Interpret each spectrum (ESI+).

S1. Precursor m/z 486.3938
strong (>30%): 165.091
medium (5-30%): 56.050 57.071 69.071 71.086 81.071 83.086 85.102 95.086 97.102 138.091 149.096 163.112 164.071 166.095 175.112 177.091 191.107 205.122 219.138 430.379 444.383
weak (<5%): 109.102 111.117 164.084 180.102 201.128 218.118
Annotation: Small ions: 163.112 C11H15O+, 149.096 C10H13O+, 138.091 C8H12NO+, 97.102 C7H13+, 95.086 C7H11+, 85.102 C6H13+, 83.086 C6H11+. No confident formula. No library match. Observed at 9.6 min.

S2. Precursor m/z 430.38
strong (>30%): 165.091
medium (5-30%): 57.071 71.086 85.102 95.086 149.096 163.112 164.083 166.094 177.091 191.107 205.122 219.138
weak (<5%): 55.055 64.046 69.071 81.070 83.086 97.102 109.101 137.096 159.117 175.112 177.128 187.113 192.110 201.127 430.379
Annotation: Small ions: 163.112 C11H15O+, 149.096 C10H13O+, 95.086 C7H11+, 85.102 C6H13+. No confident formula. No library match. Observed at 9.6 min.

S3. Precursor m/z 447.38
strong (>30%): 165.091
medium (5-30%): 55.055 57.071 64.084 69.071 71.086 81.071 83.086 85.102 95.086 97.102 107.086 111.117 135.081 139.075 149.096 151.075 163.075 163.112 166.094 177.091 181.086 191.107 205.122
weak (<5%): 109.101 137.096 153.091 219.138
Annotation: Small ions: 163.112 C11H15O+, 149.096 C10H13O+, 135.081 C9H11O+, 111.117 C8H15+, 107.086 C8H11+, 97.102 C7H13+, 95.086 C7H11+, 85.102 C6H13+, 83.086 C6H11+, 81.071 C6H9+. No confident formula. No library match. Observed at 9.6 min.

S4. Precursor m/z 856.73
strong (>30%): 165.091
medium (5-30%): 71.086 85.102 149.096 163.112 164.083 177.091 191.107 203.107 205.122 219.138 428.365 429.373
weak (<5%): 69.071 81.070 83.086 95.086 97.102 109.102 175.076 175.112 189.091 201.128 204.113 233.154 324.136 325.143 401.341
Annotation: Small ions: 163.112 C11H15O+, 149.096 C10H13O+, 85.102 C6H13+. No confident formula. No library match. Observed at 9.6 min.

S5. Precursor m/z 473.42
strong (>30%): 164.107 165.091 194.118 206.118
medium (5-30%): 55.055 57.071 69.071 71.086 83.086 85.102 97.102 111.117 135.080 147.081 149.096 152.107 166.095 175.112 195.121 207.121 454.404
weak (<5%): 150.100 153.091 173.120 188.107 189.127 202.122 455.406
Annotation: Small ions: 164.107 C10H14NO+, 152.107 C9H14NO+, 149.096 C10H13O+, 135.080 C9H11O+, 111.117 C8H15+, 97.102 C7H13+, 85.102 C6H13+, 83.086 C6H11+. No confident formula. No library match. Observed at 9.6 min.

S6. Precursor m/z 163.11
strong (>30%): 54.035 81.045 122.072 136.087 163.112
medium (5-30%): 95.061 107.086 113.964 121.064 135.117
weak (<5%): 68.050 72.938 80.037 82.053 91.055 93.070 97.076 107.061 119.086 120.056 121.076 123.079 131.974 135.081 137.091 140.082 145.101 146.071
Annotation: Small ions: 136.087 C7H10N3+, 122.072 C6H8N3+, 121.076 C7H9N2+, 119.086 C9H11+, 107.086 C8H11+, 97.076 C5H9N2+, 95.061 C5H7N2+, 93.070 C7H9+. No confident formula. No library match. Observed at 9.6 min.

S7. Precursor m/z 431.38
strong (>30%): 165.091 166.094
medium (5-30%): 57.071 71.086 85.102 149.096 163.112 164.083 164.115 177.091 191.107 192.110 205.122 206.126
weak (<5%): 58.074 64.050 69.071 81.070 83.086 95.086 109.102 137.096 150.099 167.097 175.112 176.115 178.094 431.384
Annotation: Small ions: 163.112 C11H15O+, 149.096 C10H13O+, 85.102 C6H13+, 71.086 C5H11+. No confident formula. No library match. Observed at 9.6 min.

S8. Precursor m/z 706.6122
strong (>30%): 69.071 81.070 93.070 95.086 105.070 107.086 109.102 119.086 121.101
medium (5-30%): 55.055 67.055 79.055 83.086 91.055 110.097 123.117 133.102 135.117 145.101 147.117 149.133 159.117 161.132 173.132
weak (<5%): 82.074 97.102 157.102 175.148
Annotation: Small ions: 173.132 C13H17+, 161.132 C12H17+, 159.117 C12H15+, 149.133 C11H17+, 147.117 C11H15+, 145.101 C11H13+, 123.117 C9H15+, 119.086 C9H11+, 110.097 C7H12N+, 109.102 C8H13+, 107.086 C8H11+, 105.070 C8H9+, 95.086 C7H11+, 93.070 C7H9+, 91.055 C7H7+, 83.086 C6H11+, 81.070 C6H9+, 79.055 C6H7+. No confident formula. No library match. Observed at 9.6 min.

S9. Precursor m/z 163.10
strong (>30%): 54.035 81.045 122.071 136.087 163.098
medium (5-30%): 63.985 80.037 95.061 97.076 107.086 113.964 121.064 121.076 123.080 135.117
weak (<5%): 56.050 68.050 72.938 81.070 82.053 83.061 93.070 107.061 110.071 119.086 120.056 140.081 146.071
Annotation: Small ions: 123.080 C8H11O+, 107.086 C8H11+, 95.061 C5H7N2+, 81.045 C4H5N2+. No confident formula. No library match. Observed at 9.6 min.

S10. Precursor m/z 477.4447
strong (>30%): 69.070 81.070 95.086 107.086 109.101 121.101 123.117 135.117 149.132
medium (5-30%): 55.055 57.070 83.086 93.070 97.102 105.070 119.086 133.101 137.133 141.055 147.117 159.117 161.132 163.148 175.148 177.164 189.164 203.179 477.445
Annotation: Small ions: 163.148 C12H19+, 161.132 C12H17+, 159.117 C12H15+, 149.132 C11H17+, 147.117 C11H15+, 141.055 C7H9O3+, 137.133 C10H17+, 123.117 C9H15+, 119.086 C9H11+, 109.101 C8H13+, 107.086 C8H11+, 105.070 C8H9+, 97.102 C7H13+, 95.086 C7H11+, 93.070 C7H9+, 83.086 C6H11+, 81.070 C6H9+, 69.070 C5H9+, 55.055 C4H7+. No confident formula. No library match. Observed at 9.6 min.

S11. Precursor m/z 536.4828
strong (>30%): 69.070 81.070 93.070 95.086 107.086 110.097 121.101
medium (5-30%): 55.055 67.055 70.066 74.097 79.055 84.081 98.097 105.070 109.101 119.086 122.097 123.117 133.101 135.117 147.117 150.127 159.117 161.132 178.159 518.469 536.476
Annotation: Small ions: 161.132 C12H17+, 159.117 C12H15+, 147.117 C11H15+, 123.117 C9H15+, 122.097 C8H12N+, 119.086 C9H11+, 110.097 C7H12N+, 109.101 C8H13+, 107.086 C8H11+, 105.070 C8H9+, 98.097 C6H12N+, 95.086 C7H11+, 93.070 C7H9+, 84.081 C5H10N+, 81.070 C6H9+, 79.055 C6H7+, 74.097 C4H12N+, 70.066 C4H8N+, 69.070 C5H9+, 55.055 C4H7+. No confident formula. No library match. Observed at 9.6 min.

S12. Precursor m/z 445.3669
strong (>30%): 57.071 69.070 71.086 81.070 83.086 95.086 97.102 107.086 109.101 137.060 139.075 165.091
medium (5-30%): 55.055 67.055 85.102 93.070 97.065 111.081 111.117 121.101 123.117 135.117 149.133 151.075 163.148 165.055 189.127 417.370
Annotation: Small ions: 163.148 C12H19+, 149.133 C11H17+, 123.117 C9H15+, 111.117 C8H15+, 111.081 C7H11O+, 109.101 C8H13+, 107.086 C8H11+, 97.102 C7H13+, 97.065 C6H9O+, 95.086 C7H11+, 93.070 C7H9+, 85.102 C6H13+, 83.086 C6H11+, 81.070 C6H9+, 71.086 C5H11+, 69.070 C5H9+, 67.055 C5H7+. No confident formula. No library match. Observed at 9.6 min.

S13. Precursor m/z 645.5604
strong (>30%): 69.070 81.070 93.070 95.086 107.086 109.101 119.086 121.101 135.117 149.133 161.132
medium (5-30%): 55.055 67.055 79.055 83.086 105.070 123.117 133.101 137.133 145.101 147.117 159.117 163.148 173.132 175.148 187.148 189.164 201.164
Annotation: Small ions: 173.132 C13H17+, 163.148 C12H19+, 161.132 C12H17+, 159.117 C12H15+, 149.133 C11H17+, 147.117 C11H15+, 145.101 C11H13+, 137.133 C10H17+, 123.117 C9H15+, 119.086 C9H11+, 109.101 C8H13+, 107.086 C8H11+, 105.070 C8H9+, 95.086 C7H11+, 93.070 C7H9+, 81.070 C6H9+, 79.055 C6H7+, 69.070 C5H9+. No confident formula. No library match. Observed at 9.6 min.

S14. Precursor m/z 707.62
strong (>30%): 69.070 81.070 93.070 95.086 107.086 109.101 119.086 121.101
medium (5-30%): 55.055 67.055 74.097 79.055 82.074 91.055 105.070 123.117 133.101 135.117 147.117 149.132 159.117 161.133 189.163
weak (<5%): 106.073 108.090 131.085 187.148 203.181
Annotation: Small ions: 161.133 C12H17+, 159.117 C12H15+, 149.132 C11H17+, 147.117 C11H15+, 123.117 C9H15+, 119.086 C9H11+, 109.101 C8H13+, 107.086 C8H11+, 105.070 C8H9+, 95.086 C7H11+, 93.070 C7H9+, 91.055 C7H7+, 81.070 C6H9+, 79.055 C6H7+, 74.097 C4H12N+, 69.070 C5H9+. No confident formula. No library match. Observed at 9.6 min.

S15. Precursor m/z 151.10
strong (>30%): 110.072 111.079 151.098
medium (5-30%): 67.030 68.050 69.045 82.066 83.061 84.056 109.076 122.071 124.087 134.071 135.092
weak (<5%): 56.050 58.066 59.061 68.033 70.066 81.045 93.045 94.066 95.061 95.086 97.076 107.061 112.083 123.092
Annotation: Small ions: 124.087 C6H10N3+, 110.072 C5H8N3+, 109.076 C6H9N2+, 97.076 C5H9N2+, 95.061 C5H7N2+, 84.056 C3H6N3+, 83.061 C4H7N2+, 82.066 C5H8N+, 69.045 C3H5N2+, 68.050 C4H6N+. No confident formula. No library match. Observed at 9.6 min.

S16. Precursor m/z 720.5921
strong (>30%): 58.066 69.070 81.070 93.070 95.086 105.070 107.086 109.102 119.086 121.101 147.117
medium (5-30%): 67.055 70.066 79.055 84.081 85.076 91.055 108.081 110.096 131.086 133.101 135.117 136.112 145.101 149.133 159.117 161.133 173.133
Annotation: Small ions: 173.133 C13H17+, 161.133 C12H17+, 159.117 C12H15+, 149.133 C11H17+, 147.117 C11H15+, 145.101 C11H13+, 136.112 C9H14N+, 131.086 C10H11+, 119.086 C9H11+, 110.096 C7H12N+, 109.102 C8H13+, 108.081 C7H10N+, 107.086 C8H11+, 105.070 C8H9+, 95.086 C7H11+, 93.070 C7H9+, 91.055 C7H7+, 85.076 C4H9N2+, 84.081 C5H10N+, 81.070 C6H9+, 79.055 C6H7+, 70.066 C4H8N+, 69.070 C5H9+, 67.055 C5H7+. No confident formula. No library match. Observed at 9.6 min.

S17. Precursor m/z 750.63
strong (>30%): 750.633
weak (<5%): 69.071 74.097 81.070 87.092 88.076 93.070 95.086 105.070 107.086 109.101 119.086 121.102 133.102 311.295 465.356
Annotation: Small ions: 119.086 C9H11+, 109.101 C8H13+, 107.086 C8H11+, 105.070 C8H9+, 95.086 C7H11+, 93.070 C7H9+, 88.076 C4H10NO+, 87.092 C4H11N2+, 81.070 C6H9+. No confident formula. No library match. Observed at 9.6 min.

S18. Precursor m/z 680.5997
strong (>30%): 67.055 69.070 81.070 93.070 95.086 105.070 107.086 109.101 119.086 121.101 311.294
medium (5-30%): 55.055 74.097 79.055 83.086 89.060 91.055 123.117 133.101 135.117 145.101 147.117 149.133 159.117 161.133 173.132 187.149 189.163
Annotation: Small ions: 173.132 C13H17+, 161.133 C12H17+, 159.117 C12H15+, 149.133 C11H17+, 147.117 C11H15+, 123.117 C9H15+, 119.086 C9H11+, 109.101 C8H13+, 107.086 C8H11+, 105.070 C8H9+, 95.086 C7H11+, 93.070 C7H9+, 91.055 C7H7+, 89.060 C4H9O2+, 83.086 C6H11+, 81.070 C6H9+, 79.055 C6H7+, 74.097 C4H12N+, 69.070 C5H9+, 67.055 C5H7+. No confident formula. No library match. Observed at 9.7 min.

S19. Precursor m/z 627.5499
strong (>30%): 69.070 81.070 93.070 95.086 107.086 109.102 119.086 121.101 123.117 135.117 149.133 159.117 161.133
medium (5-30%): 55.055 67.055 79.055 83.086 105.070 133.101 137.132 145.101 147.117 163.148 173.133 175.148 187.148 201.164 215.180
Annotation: Small ions: 173.133 C13H17+, 163.148 C12H19+, 161.133 C12H17+, 159.117 C12H15+, 149.133 C11H17+, 147.117 C11H15+, 145.101 C11H13+, 137.132 C10H17+, 123.117 C9H15+, 119.086 C9H11+, 109.102 C8H13+, 107.086 C8H11+, 105.070 C8H9+, 95.086 C7H11+, 93.070 C7H9+, 83.086 C6H11+, 81.070 C6H9+, 79.055 C6H7+, 69.070 C5H9+, 67.055 C5H7+. No confident formula. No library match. Observed at 9.7 min.

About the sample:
Organism: Euphorbiaceae
Acquired on: Q-Exactive Plus
Preparation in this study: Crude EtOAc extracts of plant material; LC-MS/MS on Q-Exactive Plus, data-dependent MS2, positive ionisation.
Study design: Crude ethyl acetate extracts of many endemic New Caledonian Euphorbiaceae plant specimens were profiled by untargeted LC-MS/MS for biodiversity and natural product discovery. Each run is a different specimen extract.
Setting: New Caledonia
Method: Q-Exactive Plus, ddMS2, positive mode
Extract: ethyl acetate
Material: plant crude extract
Project: New Caledonian Euphorbiaceae part2
